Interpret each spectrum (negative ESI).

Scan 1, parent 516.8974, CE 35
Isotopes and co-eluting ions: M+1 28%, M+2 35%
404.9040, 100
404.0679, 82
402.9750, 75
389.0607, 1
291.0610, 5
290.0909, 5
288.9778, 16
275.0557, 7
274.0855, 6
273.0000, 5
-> Likely inorganic or metal-containing ion. A better scan would help confirm this. It comes off at 598 s.

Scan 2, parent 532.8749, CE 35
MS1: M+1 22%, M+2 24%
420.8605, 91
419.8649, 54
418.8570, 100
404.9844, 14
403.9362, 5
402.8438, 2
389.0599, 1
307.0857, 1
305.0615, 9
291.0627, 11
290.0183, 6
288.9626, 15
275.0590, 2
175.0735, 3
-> Likely inorganic or metal-containing ion. It comes off at 594 s.

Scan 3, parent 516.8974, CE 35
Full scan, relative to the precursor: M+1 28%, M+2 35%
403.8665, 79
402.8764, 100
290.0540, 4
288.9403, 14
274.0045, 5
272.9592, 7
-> Likely inorganic or metal-containing ion. It comes off at 598 s.

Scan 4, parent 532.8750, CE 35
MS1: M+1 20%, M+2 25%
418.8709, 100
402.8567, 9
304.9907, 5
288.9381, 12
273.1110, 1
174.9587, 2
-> Likely inorganic or metal-containing ion. It comes off at 595 s.

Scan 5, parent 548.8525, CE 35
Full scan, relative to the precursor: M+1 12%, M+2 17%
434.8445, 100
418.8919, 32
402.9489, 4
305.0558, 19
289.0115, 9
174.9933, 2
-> Likely inorganic or metal-containing ion. It comes off at 594 s.

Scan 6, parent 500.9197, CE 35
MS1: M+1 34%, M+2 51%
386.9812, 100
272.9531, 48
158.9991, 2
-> Likely inorganic or metal-containing ion. It comes off at 596 s.

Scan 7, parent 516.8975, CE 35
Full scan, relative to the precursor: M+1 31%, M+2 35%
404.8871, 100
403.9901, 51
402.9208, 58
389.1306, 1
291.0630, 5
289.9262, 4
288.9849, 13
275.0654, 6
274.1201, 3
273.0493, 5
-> Likely inorganic or metal-containing ion. A better scan would help confirm this. It comes off at 596 s.

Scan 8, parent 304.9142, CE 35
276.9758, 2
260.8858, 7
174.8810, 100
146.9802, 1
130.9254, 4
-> Likely inorganic or metal-containing ion. It comes off at 595 s.

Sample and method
Listed for the study as a whole: Petroselinum crispum, blank sample
Instrument: LTQ-FT (Thermo Fisher Scientific)
Run details: treatment: greenhouse grown; cultivar: Paramount; organism: Petroselinum crispum; tissue: shoot
Dataset: LC-MS analysis of parsley
